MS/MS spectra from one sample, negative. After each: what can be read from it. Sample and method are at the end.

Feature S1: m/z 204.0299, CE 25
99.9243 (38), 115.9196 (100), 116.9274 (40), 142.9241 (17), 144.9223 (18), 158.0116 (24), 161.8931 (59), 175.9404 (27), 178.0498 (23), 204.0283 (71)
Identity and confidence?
Likely inorganic or metal-containing ion. Elutes at 4.1 min.

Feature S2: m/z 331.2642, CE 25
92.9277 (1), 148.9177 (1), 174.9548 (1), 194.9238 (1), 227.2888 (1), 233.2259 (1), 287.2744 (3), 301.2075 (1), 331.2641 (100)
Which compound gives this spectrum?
Ion C22H35O2-, likely [M-H]- of C22H36O2; structure open. Elutes at 4.1 min.

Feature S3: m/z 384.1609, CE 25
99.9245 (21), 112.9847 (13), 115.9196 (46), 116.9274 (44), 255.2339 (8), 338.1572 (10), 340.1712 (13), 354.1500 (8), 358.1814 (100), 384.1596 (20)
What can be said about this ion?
Reads as iron adduct ion (FeC18H32O5-). Elutes at 4.2 min.

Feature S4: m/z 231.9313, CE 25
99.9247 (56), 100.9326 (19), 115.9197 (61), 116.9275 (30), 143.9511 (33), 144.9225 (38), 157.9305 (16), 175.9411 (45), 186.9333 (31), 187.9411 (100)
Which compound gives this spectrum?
Likely inorganic or metal-containing ion. Elutes at 4.2 min.

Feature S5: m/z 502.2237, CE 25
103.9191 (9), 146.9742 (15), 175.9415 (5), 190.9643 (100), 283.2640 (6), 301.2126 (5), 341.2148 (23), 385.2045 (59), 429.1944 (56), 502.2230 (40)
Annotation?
Candidate ion formulas, none certain: C22H36N3O8S- (71% of fragment height). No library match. Elutes at 4.2 min.

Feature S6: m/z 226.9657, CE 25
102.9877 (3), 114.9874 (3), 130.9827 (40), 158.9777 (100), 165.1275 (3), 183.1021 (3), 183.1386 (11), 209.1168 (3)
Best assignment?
Likely inorganic or metal-containing ion. Elutes at 4.2 min.

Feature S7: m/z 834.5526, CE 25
174.9553 (8), 255.2339 (29), 259.1599 (8), 283.2640 (27, C18H35O2-), 301.2130 (23), 303.2318 (11, C20H31O2-), 311.2224 (56, C18H31O4-), 774.5289 (100, C41H77NO10P- loss of C2H4O2)
Annotation?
Likely the lipid PC 34:2;O2 (C42H80NO10P, [M+HCOO]-). Elutes at 4.2 min.

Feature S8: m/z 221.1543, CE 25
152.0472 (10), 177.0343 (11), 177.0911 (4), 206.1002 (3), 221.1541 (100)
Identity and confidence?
The ion is C14H21O2-. May be an in-source fragment. The spectrum may be mixed. Elutes at 4.1 min.

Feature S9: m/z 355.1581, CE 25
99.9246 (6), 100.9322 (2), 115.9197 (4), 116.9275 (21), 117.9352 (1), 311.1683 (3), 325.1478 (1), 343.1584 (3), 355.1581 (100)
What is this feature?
Reads as iron adduct ion (FeC17H31O4-). Elutes at 4.2 min.

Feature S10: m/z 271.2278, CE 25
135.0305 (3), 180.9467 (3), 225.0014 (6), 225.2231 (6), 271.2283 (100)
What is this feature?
The ion is C16H31O3-. Elutes at 4.1 min.

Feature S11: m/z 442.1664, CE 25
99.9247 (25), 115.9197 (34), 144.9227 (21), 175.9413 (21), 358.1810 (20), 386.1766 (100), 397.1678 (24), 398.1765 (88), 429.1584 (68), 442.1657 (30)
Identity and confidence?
Reads as iron adduct ion (FeC17H37NO6Cl-). Elutes at 4.2 min.

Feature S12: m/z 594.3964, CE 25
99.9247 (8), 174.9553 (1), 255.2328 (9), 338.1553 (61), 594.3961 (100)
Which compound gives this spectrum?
Candidate ion formulas, none certain: C40H52NO3- (62% of fragment height). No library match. Elutes at 4.2 min.

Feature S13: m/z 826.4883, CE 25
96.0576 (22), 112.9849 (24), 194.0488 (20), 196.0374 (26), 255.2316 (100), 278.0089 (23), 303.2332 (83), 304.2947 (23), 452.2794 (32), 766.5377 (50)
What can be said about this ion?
The ion is C43H73NO12P-. Elutes at 4.1 min.

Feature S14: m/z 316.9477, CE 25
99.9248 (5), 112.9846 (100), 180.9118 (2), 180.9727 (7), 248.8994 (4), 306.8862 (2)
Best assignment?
Likely inorganic or metal-containing ion. Elutes at 4.2 min.

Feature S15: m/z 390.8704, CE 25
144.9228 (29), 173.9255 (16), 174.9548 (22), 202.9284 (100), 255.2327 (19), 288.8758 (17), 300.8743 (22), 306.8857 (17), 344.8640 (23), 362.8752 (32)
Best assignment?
Likely inorganic or metal-containing ion. Elutes at 4.2 min.

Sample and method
Organism or sample type: Mus musculus
MS platform: Thermo Q Exactive Plus Orbitrap
Run details: method: negative mode, reversed phase C18; material: liver; treatment: 24 h fasting, no NAC; genotype: wild type; chromatography: Reversed phase; ACQUITY UPLC CSH C18 (100 x 2.1mm,1.7um)
Project: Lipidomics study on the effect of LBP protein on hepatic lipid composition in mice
